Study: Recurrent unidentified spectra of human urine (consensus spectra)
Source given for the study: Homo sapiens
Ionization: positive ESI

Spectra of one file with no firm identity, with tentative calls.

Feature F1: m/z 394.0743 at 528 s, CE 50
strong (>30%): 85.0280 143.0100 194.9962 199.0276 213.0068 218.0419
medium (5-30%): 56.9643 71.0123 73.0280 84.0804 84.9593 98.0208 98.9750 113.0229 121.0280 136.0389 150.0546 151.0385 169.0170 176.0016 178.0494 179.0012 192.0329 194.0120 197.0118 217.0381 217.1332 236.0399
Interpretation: Neutral losses: C6H8O6 to 218.0419.

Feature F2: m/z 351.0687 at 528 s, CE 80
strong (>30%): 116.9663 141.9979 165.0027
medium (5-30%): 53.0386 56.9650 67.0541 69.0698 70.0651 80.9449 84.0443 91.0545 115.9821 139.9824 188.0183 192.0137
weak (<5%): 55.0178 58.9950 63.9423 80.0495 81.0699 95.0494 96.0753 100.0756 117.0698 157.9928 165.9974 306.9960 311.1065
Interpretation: By mass alone: 91.0545 C7H7+, 84.0443 C4H6NO+, 70.0651 C4H8N+, 69.0698 C5H9+, 67.0541 C5H7+.

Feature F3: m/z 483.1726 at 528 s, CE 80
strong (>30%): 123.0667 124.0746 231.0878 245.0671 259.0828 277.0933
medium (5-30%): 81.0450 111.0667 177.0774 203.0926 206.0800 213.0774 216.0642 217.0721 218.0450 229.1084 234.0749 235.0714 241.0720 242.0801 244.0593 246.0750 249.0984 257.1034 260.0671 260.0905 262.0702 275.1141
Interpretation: Formula candidates: C20H27N4O10+ 0.25. By mass alone: 123.0667 C5H7N4+, 111.0667 C4H7N4+, 81.0450 C4H5N2+.

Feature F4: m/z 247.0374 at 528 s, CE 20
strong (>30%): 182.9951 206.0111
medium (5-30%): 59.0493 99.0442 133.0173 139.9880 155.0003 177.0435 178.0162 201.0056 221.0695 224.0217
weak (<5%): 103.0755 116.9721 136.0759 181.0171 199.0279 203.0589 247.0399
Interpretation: By mass alone: 99.0442 C5H7O2+, 59.0493 C3H7O+.

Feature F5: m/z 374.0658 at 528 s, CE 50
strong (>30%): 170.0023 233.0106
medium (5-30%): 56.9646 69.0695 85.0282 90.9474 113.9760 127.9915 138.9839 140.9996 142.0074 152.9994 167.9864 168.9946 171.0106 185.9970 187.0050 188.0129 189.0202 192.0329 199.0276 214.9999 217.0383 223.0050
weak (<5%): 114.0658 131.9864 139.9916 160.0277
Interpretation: Formula candidates: C13H16N3O8S+ 0.83. The first would be C13H15N3O8S as [M+H]+. By mass alone: 85.0282 C4H5O2+, 69.0695 C5H9+.

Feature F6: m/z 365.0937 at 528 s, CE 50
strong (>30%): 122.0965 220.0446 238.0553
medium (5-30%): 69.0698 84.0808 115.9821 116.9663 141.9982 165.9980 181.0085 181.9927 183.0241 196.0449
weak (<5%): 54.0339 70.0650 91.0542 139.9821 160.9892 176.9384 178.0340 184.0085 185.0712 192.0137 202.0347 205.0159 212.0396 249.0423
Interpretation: By mass alone: 122.0965 C8H12N+, 84.0808 C5H10N+, 69.0698 C5H9+.

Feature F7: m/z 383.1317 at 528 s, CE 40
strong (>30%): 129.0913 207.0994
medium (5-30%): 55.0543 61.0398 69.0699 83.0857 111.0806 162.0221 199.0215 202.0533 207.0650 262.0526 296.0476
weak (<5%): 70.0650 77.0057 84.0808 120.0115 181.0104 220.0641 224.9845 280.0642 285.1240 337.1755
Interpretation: C16H24NaO9+; most likely C16H24O9 as [M+Na]+. No structure assigned. This ion alone may not settle the call. Confidence 0.89.

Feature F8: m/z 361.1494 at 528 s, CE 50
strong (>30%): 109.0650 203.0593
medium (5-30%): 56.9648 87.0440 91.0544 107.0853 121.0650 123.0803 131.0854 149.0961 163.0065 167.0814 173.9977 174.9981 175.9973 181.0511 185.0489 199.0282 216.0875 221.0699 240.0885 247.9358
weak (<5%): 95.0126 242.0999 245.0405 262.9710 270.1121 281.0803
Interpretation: C16H25O9+; most likely C16H24O9 as [M+H]+. No structure assigned. This scan alone may not settle the call. Confidence 0.89.

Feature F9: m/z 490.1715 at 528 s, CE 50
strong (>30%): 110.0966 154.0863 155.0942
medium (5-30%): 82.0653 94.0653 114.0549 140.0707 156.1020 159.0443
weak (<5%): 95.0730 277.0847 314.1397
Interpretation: Formula candidates: C24H28NO10+ 0.89. By mass alone: 156.1020 C8H14NO2+, 154.0863 C8H12NO2+, 110.0966 C7H12N+, 94.0653 C6H8N+, 82.0653 C5H8N+.

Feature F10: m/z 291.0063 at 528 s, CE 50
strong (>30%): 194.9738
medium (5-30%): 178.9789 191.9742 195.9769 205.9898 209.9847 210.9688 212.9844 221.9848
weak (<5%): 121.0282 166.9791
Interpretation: Reads as inorganic or metal-containing ion. Confidence 0.80.

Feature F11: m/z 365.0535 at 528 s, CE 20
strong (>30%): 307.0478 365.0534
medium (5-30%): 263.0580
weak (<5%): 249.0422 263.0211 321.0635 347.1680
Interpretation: Reads as inorganic or metal-containing ion. This scan alone may not settle the call. Confidence 0.78.

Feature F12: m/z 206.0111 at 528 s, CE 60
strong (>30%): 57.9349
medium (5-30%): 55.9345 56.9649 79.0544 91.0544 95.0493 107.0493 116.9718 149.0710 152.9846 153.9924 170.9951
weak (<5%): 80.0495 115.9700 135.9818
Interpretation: Unassigned.

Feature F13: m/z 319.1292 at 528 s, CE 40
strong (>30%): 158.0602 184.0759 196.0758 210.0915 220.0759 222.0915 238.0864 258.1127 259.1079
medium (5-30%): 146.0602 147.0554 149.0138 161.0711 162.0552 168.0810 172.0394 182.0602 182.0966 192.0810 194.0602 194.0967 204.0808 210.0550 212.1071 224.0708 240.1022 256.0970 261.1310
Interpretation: Formula candidates: C16H19N2O5+ 0.85. The first would be C16H18N2O5 as [M+H]+. Neutral losses: C2H4O2 to 259.1079.

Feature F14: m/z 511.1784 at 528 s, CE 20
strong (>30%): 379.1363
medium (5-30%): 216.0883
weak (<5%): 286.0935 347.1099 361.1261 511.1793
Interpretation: C20H27N6O10+; most likely C20H26N6O10 as [M+H]+. No structure assigned. Confidence 0.82.
Possible structures for C20H26N6O10 [M+H]+ (probability): COC(=O)NC(C(=O)O)C(O)Cc1c(C)nc2n(C)c3c(ncn3C3OC(CO)C(O)C3O)c(=O)n12: 0.43; something else: 0.57

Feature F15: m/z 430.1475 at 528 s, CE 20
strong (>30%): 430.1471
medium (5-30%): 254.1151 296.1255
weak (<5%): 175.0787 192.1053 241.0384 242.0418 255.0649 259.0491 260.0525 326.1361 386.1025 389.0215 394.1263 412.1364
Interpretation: Neutral losses: H2O to 412.1364, C6H8O6 to 254.1151.

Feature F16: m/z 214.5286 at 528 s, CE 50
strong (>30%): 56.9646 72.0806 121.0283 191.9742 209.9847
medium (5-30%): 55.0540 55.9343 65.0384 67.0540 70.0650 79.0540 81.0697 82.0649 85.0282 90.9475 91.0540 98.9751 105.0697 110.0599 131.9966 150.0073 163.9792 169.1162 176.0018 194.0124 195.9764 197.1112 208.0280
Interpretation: No annotation.

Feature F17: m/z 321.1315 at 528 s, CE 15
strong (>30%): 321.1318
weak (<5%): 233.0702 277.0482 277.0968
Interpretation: Ion formula C12H26KO7+; adduct and structure open. This ion alone may not settle the call.

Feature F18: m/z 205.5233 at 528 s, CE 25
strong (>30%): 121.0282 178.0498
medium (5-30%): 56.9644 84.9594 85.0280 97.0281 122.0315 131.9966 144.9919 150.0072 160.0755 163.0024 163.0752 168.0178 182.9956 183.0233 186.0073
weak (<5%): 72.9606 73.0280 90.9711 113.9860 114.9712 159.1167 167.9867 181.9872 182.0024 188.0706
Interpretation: No confident match or formula.

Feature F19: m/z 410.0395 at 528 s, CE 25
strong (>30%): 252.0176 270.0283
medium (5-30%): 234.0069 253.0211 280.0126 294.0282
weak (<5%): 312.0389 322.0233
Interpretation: Neutral losses: C6H8O6 to 234.0069.
